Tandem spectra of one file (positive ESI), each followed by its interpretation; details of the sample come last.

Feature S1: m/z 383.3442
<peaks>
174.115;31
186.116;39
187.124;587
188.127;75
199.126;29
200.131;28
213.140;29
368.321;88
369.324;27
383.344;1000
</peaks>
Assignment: Best ion formula, uncertain: C26H43N2+. Confidence 0.82. Retention time: 9.5 min.
Peaks:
- 383.344 C26H43N2+ (precursor)
- 368.321 C25H40N2+•
- 213.140 C14H17N2+ loss of C12H26
- 187.124 C12H15N2+ loss of C14H28

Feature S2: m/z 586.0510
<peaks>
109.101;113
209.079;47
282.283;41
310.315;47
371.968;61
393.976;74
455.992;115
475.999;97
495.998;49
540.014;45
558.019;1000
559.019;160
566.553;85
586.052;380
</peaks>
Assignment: Losses from the precursor: C2H4 to 558.019. Fragments with one fitting formula: 109.101 C8H13+. Retention time: 9.8 min.

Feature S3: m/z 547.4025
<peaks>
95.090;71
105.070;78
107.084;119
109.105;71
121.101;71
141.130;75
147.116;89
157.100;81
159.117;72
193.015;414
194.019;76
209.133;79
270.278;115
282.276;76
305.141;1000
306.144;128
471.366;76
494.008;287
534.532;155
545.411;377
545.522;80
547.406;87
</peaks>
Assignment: Composition C33H55O6+; not identified further. A better scan would help confirm this. Much of the strong signal is not assigned to this ion. Retention time: 9.6 min.

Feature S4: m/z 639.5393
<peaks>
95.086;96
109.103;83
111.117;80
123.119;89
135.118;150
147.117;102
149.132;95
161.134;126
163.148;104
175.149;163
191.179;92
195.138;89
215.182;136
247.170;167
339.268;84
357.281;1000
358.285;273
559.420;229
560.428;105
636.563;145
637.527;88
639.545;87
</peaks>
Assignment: Fragments with one fitting formula: 163.148 C12H19+, 149.132 C11H17+, 147.117 C11H15+, 111.117 C8H15+, 95.086 C7H11+. Retention time: 9.4 min.

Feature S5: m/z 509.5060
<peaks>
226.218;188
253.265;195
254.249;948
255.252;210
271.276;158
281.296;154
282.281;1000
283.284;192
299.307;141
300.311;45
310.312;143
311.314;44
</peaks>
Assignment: Composition C32H65N2O2+; not identified further. Confidence 0.99. Retention time: 9.5 min.
Peaks:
- 310.312 C20H40NO+ loss of C12H25NO
- 299.307 C18H39N2O+
- 281.296 C18H37N2+
- 271.276 C16H35N2O+
- 254.249 C16H32NO+
- 253.265 C16H33N2+
- 226.218 C14H28NO+

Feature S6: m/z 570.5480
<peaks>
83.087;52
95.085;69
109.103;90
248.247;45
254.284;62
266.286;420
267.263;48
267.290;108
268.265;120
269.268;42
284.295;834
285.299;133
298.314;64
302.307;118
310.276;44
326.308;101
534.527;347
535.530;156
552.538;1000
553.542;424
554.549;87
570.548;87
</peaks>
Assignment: A weak lead: Cer 35:0;O3, C35H71NO4, [M+H]+. Confidence 0.52. Retention time: 9.4 min.
Peaks:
- 570.548 C35H72NO4+ (precursor)
- 552.538 C35H70NO3+ loss of H2O
- 534.527 C35H68NO2+ loss of 2 H2O
- 302.307 C18H40NO2+
- 284.295 C18H38NO+
- 254.284 C17H36N+
- 95.085 C7H11+

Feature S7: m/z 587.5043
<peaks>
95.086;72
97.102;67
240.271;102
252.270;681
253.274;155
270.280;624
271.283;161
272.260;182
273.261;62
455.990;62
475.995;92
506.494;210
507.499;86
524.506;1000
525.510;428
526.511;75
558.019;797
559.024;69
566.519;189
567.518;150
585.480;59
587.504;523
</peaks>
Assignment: Best ion formula, uncertain: C38H67O4+. A better scan would help confirm this. Much of the strong signal is not assigned to this ion. Retention time: 9.6 min.

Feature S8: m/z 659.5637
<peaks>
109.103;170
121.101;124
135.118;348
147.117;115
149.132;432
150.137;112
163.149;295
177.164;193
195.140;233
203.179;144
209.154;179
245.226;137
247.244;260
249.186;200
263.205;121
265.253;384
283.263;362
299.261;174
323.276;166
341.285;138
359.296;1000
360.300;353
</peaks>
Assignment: C42H75O5+; most likely C42H74O5 as [M+H]+. No structure assigned. Confidence 0.79. Retention time: 9.5 min.
Peaks:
- 359.296 C24H39O2+
- 341.285 C24H37O+
- 283.263 C18H35O2+
- 265.253 C18H33O+
- 249.186 C16H25O2+
- 245.226 C18H29+
- 209.154 C13H21O2+
- 203.179 C15H23+
- 177.164 C13H21+
- 163.149 C12H19+
- 149.132 C11H17+
- 147.117 C11H15+
- 135.118 C10H15+
- 121.101 C9H13+
Structure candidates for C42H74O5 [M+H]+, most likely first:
- 0.11 CCCCCCC(O)CCCCCCCCCCC(=O)OC1CCC2(C)C(CCC3C2CCC2(C)C(C(C)CCC(=O)O)CCC32)C1 (in silico)
- 0.08 CCCCCCC(O)CCCCCCCCCCC(=O)OC1CC2C(CCC3CCCCC32C)C2CCC(C(C)CCC(=O)O)C12C (in silico)
- 0.81 not listed

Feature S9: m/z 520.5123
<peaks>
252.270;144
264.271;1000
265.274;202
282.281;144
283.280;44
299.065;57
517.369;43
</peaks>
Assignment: Best ion formula, uncertain: C34H66NO2+. Another ion of the same compound would help confirm this. Retention time: 9.7 min.

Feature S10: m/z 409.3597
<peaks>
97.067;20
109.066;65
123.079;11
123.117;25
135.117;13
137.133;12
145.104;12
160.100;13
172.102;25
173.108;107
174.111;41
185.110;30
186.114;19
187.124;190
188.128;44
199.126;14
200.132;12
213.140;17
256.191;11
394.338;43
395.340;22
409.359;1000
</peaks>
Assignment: Fragments with one fitting formula: 137.133 C10H17+, 135.117 C10H15+, 123.117 C9H15+, 109.066 C7H9O+. Retention time: 9.6 min.

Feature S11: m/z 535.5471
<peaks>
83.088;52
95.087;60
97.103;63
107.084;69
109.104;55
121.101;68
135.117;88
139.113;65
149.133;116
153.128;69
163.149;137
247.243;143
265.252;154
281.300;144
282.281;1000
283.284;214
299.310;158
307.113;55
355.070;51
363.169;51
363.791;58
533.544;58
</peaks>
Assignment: Fragments with one fitting formula: 163.149 C12H19+, 153.128 C10H17O+, 149.133 C11H17+, 135.117 C10H15+, 121.101 C9H13+. Retention time: 9.5 min.

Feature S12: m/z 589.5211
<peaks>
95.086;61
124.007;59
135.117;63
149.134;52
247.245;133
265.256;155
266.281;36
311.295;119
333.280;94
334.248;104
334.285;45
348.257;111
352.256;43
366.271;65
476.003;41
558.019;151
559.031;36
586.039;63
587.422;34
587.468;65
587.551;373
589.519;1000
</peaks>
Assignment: Fragments with one fitting formula: 135.117 C10H15+, 95.086 C7H11+. Retention time: 10.0 min.

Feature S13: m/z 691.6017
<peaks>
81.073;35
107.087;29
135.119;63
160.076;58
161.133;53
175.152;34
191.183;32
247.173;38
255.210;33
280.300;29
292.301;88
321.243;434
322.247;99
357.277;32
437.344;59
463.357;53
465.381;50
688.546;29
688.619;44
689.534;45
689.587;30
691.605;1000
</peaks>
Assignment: Best ion formula, uncertain: C45H80NaO3+. A better scan would help confirm this. Confidence 0.72. Retention time: 9.9 min.
Peaks:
- 691.605 C45H80NaO3+ (precursor)
- 463.357 C30H48NaO2+
- 357.277 C22H38NaO2+
- 321.243 C20H33O3+
- 161.133 C12H17+
